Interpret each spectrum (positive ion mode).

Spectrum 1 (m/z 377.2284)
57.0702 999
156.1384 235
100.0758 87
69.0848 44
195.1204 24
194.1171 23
Ranked ion formulas (unconfirmed): C17H33N2O7+ 0.77. Under C17H33N2O7+: fragment formulas: 156.1384 C9H18NO+, 100.0758 C5H10NO+, 57.0702 C4H9+.

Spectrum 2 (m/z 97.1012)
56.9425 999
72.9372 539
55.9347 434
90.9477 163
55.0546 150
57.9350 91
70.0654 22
Precursor loses C3H6 to 55.0546. Small ions: 55.0546 C4H7+.

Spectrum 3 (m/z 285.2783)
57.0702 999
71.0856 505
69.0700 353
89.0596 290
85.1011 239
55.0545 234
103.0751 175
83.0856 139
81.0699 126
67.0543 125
[M+H]+ of C18H36O2; a weak lead is stearic acid, CCCCCCCCCCCCCCCCCC(=O)O or something close to it. Likely class: Fatty Acyls.
Possible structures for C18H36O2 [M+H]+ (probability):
stearic acid, CCCCCCCCCCCCCCCCCC(=O)O (52%)
ethyl hexadecanoate, CCCCCCCCCCCCCCCC(=O)OCC (6%)
none of these (42%)
Fragment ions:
55.0545 C4H7+
57.0702 C4H9+
67.0543 C5H7+
69.0700 C5H9+
71.0856 C5H11+
81.0699 C6H9+
83.0856 C6H11+
85.1011 C6H13+
103.0751 C5H11O2+

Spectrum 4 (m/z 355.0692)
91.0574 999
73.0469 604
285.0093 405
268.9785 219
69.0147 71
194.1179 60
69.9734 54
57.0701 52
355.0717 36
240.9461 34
Reads as siloxane background ion.

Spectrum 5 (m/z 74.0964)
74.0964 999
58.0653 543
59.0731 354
Ion formula C4H12N+; adduct and structure open. Likely class: Organonitrogen compounds.
Possible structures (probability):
Tetramethylammonium, C[N+](C)(C)C as [M]+ (30%)
N,N-Dimethylethylamine, CCN(C)C as [M+H]+ (9%)
none of these (61%)
Fragment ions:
58.0653 C3H8N+ (loss of CH4)
74.0964 C4H12N+ precursor

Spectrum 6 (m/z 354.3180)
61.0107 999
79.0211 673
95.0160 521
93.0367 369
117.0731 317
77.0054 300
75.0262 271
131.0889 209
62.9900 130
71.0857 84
Small ions: 71.0857 C5H11+.

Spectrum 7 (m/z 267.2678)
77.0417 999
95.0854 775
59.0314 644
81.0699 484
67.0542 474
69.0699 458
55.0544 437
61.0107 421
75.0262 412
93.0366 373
Ion formula C18H35O+; adduct and structure open.
Fragment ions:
55.0544 C4H7+
67.0542 C5H7+
69.0699 C5H9+
81.0699 C6H9+
95.0854 C7H11+

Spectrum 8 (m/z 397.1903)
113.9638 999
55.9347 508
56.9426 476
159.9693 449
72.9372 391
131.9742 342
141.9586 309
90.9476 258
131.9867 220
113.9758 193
Likely iron adduct ion: FeC17H33N4O3+.

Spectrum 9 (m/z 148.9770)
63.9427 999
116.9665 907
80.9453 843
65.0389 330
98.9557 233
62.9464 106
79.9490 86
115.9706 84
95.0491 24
Reads as inorganic or metal-containing ion.

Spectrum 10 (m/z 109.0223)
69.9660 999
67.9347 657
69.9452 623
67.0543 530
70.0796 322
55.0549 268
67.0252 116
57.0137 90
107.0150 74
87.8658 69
Not annotated.

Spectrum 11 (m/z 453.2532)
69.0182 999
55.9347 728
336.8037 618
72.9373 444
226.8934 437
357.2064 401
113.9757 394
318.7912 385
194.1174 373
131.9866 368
Not annotated.

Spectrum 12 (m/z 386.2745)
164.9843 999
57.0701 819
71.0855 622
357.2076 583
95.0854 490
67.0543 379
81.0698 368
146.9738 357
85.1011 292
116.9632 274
Small ions: 95.0854 C7H11+, 85.1011 C6H13+, 81.0698 C6H9+, 71.0855 C5H11+, 67.0543 C5H7+, 57.0701 C4H9+.

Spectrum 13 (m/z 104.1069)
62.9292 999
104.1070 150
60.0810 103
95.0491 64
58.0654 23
Ion formula probably C5H14NO+. The call may need more than this one scan. Much of the strong signal is not assigned to this ion.

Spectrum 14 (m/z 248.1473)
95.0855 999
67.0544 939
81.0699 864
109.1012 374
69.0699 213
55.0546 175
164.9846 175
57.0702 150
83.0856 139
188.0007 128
Small ions: 109.1012 C8H13+, 95.0855 C7H11+, 83.0856 C6H11+, 81.0699 C6H9+, 69.0699 C5H9+, 67.0544 C5H7+, 57.0702 C4H9+, 55.0546 C4H7+. Ranked ion formulas (unconfirmed): C15H22NS+ 0.44.

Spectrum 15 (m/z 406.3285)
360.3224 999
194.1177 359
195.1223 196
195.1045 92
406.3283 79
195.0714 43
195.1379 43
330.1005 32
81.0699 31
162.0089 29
Precursor loses CH2O2 to 360.3224. Ranked ion formulas (unconfirmed): C20H44N3O5+ 0.14.

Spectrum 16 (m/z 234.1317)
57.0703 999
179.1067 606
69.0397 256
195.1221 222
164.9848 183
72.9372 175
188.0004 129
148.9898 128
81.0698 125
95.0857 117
Small ions: 95.0857 C7H11+, 81.0698 C6H9+, 57.0703 C4H9+.

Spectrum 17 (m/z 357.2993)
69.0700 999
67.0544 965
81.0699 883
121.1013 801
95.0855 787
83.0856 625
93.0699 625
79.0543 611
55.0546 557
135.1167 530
A weak lead: MG 18:1, C21H40O4, [M+H]+.
Fragment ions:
55.0546 C4H7+
67.0544 C5H7+
69.0700 C5H9+
79.0543 C6H7+
81.0699 C6H9+
83.0856 C6H11+
93.0699 C7H9+
95.0855 C7H11+
121.1013 C9H13+
135.1167 C10H15+

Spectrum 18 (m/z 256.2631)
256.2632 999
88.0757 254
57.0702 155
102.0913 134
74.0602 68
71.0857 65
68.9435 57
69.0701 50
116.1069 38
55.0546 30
[M+H]+ of C16H33NO; probably Palmitamide, CCCCCCCCCCCCCCCC(N)=O or a near isomer.
Possible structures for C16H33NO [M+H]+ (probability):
Palmitamide, CCCCCCCCCCCCCCCC(N)=O (86%)
none of these (14%)
Fragment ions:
55.0546 C4H7+
57.0702 C4H9+
69.0701 C5H9+
71.0857 C5H11+
74.0602 C3H8NO+
88.0757 C4H10NO+
102.0913 C5H12NO+
116.1069 C6H14NO+
256.2632 C16H34NO+ precursor

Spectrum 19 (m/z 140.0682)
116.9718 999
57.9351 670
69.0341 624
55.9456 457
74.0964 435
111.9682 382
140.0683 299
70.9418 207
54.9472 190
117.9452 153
Not annotated.

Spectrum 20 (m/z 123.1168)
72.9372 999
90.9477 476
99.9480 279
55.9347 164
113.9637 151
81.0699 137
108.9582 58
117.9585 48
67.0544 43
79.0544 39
Ion formula probably C9H15+. The call may need more than this one scan. Much of the strong signal is not assigned to this ion.

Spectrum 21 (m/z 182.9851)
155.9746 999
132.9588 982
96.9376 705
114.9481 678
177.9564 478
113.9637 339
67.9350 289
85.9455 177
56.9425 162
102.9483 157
Reads as inorganic or metal-containing ion.

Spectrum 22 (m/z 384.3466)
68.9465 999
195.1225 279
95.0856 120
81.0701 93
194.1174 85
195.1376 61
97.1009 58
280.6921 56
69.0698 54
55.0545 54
Ion formula probably C23H46NO3+. Much of the strong signal is not assigned to this ion.

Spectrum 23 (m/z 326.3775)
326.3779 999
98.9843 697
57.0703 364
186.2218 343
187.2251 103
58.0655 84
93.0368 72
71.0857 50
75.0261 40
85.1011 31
Ion formula C22H48N+; adduct and structure open.

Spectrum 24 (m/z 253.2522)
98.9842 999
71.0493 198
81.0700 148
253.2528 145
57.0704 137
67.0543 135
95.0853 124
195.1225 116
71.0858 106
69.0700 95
Ion formula C17H33O+; adduct and structure open. Much of the strong signal is not assigned to this ion.

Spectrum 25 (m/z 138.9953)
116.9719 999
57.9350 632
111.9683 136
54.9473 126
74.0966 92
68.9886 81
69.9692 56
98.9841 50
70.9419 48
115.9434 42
Reads as inorganic or metal-containing ion.

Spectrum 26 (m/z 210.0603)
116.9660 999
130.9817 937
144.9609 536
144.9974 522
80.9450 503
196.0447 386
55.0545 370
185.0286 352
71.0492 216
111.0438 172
Small ions: 71.0492 C4H7O+, 55.0545 C4H7+.

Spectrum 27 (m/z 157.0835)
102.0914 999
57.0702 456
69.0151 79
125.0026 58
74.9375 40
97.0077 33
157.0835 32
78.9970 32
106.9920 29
Ion formula probably C6H14NaO3+. The call may need more than this one scan. Much of the strong signal is not assigned to this ion.

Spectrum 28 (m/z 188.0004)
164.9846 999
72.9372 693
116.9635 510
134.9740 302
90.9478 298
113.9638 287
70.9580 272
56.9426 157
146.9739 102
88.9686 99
Reads as inorganic or metal-containing ion.

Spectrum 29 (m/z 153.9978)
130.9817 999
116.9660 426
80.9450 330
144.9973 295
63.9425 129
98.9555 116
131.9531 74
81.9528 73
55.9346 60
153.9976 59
Reads as inorganic or metal-containing ion.

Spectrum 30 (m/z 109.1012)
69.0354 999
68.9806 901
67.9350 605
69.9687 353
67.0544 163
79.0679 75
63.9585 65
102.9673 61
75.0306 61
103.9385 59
Precursor loses C3H6 to 67.0544. Small ions: 67.0544 C5H7+.

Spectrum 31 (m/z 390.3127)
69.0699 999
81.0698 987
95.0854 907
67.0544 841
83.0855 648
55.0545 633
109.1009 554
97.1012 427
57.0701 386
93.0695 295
Small ions: 109.1009 C8H13+, 97.1012 C7H13+, 95.0854 C7H11+, 93.0695 C7H9+, 83.0855 C6H11+, 81.0698 C6H9+, 69.0699 C5H9+, 67.0544 C5H7+, 57.0701 C4H9+, 55.0545 C4H7+.

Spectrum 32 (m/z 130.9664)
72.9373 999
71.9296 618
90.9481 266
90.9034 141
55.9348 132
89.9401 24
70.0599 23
Reads as inorganic or metal-containing ion.

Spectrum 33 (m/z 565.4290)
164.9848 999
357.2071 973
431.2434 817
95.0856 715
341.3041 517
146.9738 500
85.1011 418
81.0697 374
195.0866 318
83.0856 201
Small ions: 95.0856 C7H11+, 85.1011 C6H13+, 83.0856 C6H11+, 81.0697 C6H9+.

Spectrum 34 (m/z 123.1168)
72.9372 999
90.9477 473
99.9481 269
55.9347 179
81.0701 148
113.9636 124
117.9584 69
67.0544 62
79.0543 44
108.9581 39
Ion formula probably C9H15+. The call may need more than this one scan. Much of the strong signal is not assigned to this ion.
